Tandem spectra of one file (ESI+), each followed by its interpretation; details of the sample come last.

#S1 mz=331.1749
105.0696 2
119.0853 6 C9H11+
129.0696 4 C10H9+
133.1009 3
143.0853 4 C11H11+
147.0801 24 C10H11O+
161.0958 30 C11H13O+
171.0802 12 C12H11O+
179.1063 13 C11H15O2+
189.0906 100
193.1219 13 C12H17O2+
203.1062 4 C13H15O2+
207.1013 7
217.0857 10 C13H13O3+
221.1169 92 C13H17O3+
231.1011 6 C14H15O3+
235.0960 5 C13H15O4+
239.1273 10 C13H19O4+
249.1116 23 C14H17O4+
253.1428 22 C14H21O4+
267.1220 3
281.1377 2
Call: Likely formula C16H26O7 ([M+H]+, ion C16H27O7+). Elutes at 7.1 min.

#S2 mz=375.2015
155.0851 8 C12H11+
169.1010 11 C13H13+
173.0961 29 C12H13O+
187.1116 17 C13H15O+
197.0959 16 C14H13O+
201.0909 24 C13H13O2+
205.1226 10 C13H17O2+
212.1156 8
215.1067 49
225.0910 21
229.1215 8 C15H17O2+
230.1254 11
233.1171 16
243.1015 39 C15H15O3+
244.1413 8
247.1326 57 C15H19O3+
257.1172 10 C16H17O3+
261.1112 7 C15H17O4+
262.1516 17
275.1274 100 C16H19O4+
290.1459 8
307.1537 24 C17H23O5+
Call: Likely formula C18H30O8 ([M+H]+, ion C18H31O8+). Elutes at 7.1 min.

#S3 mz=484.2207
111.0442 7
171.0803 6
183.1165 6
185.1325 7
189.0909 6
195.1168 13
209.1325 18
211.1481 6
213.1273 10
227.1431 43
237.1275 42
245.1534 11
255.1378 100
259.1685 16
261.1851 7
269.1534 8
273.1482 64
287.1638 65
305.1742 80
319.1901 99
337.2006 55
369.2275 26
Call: Fragments with one fitting formula: 111.0442 C6H7O2+. Tentative formulas, best first: C22H35N3O7P+ (100% of fragment height). Elutes at 7.2 min.

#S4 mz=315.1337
131.0855 11 C10H11+
137.0596 15 C8H9O2+
145.1011 8 C11H13+
155.0854 6 C12H11+
173.0961 19 C12H13O+
177.0911 8 C11H13O2+
191.1065 13 C12H15O2+
201.0908 9 C13H13O2+
205.0859 6 C12H13O3+
205.1222 12 C13H17O2+
210.0912 8 C14H12NO+
219.1014 12 C13H15O3+
223.0962 6 C12H15O4+
227.1185 14 C14H15N2O+
240.0881 7
241.0971 17 C14H13N2O2+
251.1269 9
255.1126 100 C15H15N2O2+
259.1440 9 C15H19N2O2+
283.1072 56 C16H15N2O3+
300.1822 6
315.1296 7
Call: Likely formula C17H18N2O4 ([M+H]+, ion C17H19N2O4+). Elutes at 7.2 min.

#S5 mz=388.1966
96.0807 14
114.0913 26
129.0910 16 C7H13O2+
155.1065 20 C9H15O2+
170.1539 40 C10H20NO+
187.0752 16 C12H11O2+
198.1487 100 C11H20NO2+
201.0909 28 C13H13O2+
206.1177 16 C12H16NO2+
215.0703 17
224.1284 27 C12H18NO3+
229.0859 60
239.0702 15
247.0964 23
256.1543 34 C13H22NO4+
257.0806 67 C15H13O4+
261.1119 63 C15H17O4+
289.1068 60 C16H17O5+
293.1382 19 C16H21O5+
307.1175 19 C16H19O6+
321.1331 67 C17H21O6+
343.2591 92
Call: Best ion formula, uncertain: C18H30NO8+. Elutes at 7.3 min.

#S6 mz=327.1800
143.0853 21 C11H11+
147.0804 37 C10H11O+
157.1013 23 C12H13+
161.0960 28 C11H13O+
171.0804 20 C12H11O+
175.0755 57 C11H11O2+
175.1116 24 C12H15O+
185.0959 67
189.0908 59
203.1065 100
204.1016 21
207.1014 31 C12H15O3+
217.0862 36
217.1220 22 C14H17O2+
221.1165 24 C13H17O3+
231.1015 29 C14H15O3+
235.0968 24
235.1326 49 C14H19O3+
245.1170 21 C15H17O3+
249.1116 44 C14H17O4+
263.1272 26 C15H19O4+
277.1428 23 C16H21O4+
Call: Likely formula C17H26O6 ([M+H]+, ion C17H27O6+). Elutes at 7.3 min.

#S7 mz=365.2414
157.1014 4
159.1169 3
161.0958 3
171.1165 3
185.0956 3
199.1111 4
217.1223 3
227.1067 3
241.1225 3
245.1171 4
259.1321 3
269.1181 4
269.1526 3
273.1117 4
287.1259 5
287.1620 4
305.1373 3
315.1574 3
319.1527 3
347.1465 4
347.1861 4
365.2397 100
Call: Composition C18H34N2NaO4+; not identified further. Another ion of the same compound would help confirm this. Elutes at 7.3 min.

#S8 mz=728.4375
95.0493 5 C6H7O+
145.1009 7 C11H13+
159.0803 5 C11H11O+
191.1065 6 C12H15O2+
229.1685 5
257.1278 19
258.1308 7
290.2135 6
295.9487 6
317.1088 5
358.2368 7 C22H32NO3+
420.3021 6
460.3087 7
674.4061 8 C41H56NO7+
692.4211 39
710.4275 72 C41H60NO9+
728.4402 100 precursor
Call: Best ion formula, uncertain: C41H62NO10+. Elutes at 7.3 min.

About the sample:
Source given for the study: environmental samples
MS platform: Q Exactive
Material: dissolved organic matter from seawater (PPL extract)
Extract: solid phase extraction (PPL), methanol
Method: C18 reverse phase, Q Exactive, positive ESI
Data set: Lab ETNP 2017 and 2018
Accession: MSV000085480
